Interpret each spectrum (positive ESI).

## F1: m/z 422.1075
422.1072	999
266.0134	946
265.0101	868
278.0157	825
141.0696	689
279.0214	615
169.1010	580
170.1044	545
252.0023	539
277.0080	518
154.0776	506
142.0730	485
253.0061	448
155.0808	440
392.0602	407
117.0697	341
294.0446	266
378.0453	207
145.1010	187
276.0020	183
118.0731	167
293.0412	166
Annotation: Fragments with one fitting formula: 169.1010 C13H13+, 145.1010 C11H13+, 141.0696 C11H9+, 117.0697 C9H9+. Tentative formulas, best first: C20H19ClF2N3O3+ (100% of fragment height). tR 4.7 min.

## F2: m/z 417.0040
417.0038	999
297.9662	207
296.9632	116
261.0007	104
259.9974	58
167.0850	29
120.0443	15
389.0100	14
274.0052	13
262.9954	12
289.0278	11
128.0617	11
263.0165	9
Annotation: Tentative formulas, best first: C17H14KO8S+ (89% of fragment height); C14H13N2O9S2+ (94% of fragment height). tR 4.7 min.

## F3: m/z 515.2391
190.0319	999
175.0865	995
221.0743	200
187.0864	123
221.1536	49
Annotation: Tentative formulas, best first: C28H39N2O3S2+ (100% of fragment height). tR 4.8 min.

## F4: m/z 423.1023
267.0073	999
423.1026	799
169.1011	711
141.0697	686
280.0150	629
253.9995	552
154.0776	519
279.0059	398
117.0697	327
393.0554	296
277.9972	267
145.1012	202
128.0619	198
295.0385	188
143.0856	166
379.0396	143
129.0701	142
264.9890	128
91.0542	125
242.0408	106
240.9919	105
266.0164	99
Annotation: Reads as calcium adduct ion (CaC18H25NO6S+). tR 4.8 min.

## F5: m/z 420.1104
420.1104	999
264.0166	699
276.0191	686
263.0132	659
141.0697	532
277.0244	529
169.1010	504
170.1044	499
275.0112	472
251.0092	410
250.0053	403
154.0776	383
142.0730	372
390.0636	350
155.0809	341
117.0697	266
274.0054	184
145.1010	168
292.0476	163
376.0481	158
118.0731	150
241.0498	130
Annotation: Likely metal adduct ion. tR 4.8 min.

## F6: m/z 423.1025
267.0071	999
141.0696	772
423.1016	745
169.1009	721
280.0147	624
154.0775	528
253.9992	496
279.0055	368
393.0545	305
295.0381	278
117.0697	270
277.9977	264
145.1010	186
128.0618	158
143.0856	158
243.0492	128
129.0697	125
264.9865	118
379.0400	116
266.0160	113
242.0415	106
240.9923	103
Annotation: Reads as calcium adduct ion (CaC18H25NO6S+). tR 4.7 min.

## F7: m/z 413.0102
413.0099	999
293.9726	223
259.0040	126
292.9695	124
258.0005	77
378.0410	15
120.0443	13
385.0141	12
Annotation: Ion formula C20H12Cl2N3OS+; adduct and structure open. The selected precursor is its M+1 isotope peak. tR 4.8 min.

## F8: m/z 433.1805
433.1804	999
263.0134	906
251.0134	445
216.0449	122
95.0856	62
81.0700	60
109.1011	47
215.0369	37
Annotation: Fragments with one fitting formula: 109.1011 C8H13+, 95.0856 C7H11+, 81.0700 C6H9+. Tentative formulas, best first: C18H29N2O10+ (100% of fragment height). tR 4.8 min.

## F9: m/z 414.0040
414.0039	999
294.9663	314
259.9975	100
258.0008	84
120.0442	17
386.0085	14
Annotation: Ion formula C20H12Cl2N3OS+; adduct and structure open. The selected precursor is its M+2 isotope peak. tR 4.7 min.

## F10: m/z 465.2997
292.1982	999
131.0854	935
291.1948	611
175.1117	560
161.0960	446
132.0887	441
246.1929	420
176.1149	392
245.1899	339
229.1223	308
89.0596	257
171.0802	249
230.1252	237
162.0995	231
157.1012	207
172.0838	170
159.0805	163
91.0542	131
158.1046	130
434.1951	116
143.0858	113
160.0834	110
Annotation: Best ion formula, uncertain: C30H41O4+. tR 4.8 min.
Annotated peaks: m/z 91.0542 C7H7+; m/z 131.0854 C10H11+; m/z 143.0858 C11H11+; m/z 157.1012 C12H13+; m/z 159.0805 C11H11O+; m/z 161.0960 C11H13O+; m/z 171.0802 C12H11O+; m/z 175.1117 C12H15O+; m/z 229.1223 C15H17O2+; m/z 245.1899 C17H25O+; m/z 291.1948 C18H27O3+

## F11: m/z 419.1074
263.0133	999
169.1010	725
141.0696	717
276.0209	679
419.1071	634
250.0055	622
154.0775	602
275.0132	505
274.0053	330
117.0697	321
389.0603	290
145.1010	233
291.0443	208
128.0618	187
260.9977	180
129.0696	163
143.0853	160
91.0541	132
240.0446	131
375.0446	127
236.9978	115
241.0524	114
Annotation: Fragments with one fitting formula: 169.1010 C13H13+, 145.1010 C11H13+, 143.0853 C11H11+, 141.0696 C11H9+, 129.0696 C10H9+, 117.0697 C9H9+, 91.0541 C7H7+. Tentative formulas, best first: C19H19N2O9+ (100% of fragment height). tR 4.8 min.

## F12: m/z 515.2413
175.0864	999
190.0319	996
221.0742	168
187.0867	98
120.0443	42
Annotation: Tentative formulas, best first: C24H39N2O8S+ (97% of fragment height). tR 4.8 min.

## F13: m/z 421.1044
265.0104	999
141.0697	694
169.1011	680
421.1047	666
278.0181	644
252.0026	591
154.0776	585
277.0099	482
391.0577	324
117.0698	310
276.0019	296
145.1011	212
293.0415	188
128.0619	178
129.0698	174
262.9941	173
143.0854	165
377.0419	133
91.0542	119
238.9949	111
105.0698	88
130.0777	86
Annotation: Fragments with one fitting formula: 169.1011 C13H13+, 145.1011 C11H13+, 143.0854 C11H11+, 141.0697 C11H9+, 129.0698 C10H9+, 117.0698 C9H9+, 105.0698 C8H9+, 91.0542 C7H7+. Tentative formulas, best first: C21H22ClO7+ (100% of fragment height); C20H22O8P+ (100% of fragment height). tR 4.8 min.

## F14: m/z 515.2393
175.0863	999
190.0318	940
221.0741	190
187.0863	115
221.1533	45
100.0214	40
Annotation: Tentative formulas, best first: C28H39N2O3S2+ (100% of fragment height). tR 4.7 min.

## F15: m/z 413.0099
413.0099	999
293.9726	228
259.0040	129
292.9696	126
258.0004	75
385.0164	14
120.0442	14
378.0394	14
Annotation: Ion formula C20H12Cl2N3OS+; adduct and structure open. The selected precursor is its M+1 isotope peak. tR 4.7 min.

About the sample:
Species: Pseudomonas
MS platform: Q Exactive
Study design: Bioactivity-guided fractionation of a crude Pseudomonas extract. The extract was separated by solid-phase extraction steps and numbered fractions, which were analysed by LC-MS/MS.
Method: collision energy 40
Fraction: 21
Project: Fractions Pseudomonas
Keywords: Bioactivity guided fractionation
